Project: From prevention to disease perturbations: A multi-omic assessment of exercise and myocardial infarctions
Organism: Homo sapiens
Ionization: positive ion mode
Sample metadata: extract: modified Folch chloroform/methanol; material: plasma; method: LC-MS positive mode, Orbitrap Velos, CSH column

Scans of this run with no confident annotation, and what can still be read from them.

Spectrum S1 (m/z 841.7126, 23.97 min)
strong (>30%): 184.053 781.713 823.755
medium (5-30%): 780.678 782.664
Likely the lipid SM 44:2;O2 (C49H97N2O6P, [M+H]+). A better scan would help confirm this. (p = 0.76)

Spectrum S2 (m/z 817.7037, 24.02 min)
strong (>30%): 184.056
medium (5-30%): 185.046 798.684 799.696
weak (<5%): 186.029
Best ion formula, uncertain: C47H96N2O6P+. The selected precursor is its M+2 isotope peak.

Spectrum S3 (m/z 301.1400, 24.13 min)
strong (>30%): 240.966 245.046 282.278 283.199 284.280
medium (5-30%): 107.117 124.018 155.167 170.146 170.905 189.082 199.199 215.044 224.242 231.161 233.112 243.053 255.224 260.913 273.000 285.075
Best ion formula, uncertain: C16H22NaO4+. A better scan would help confirm this.
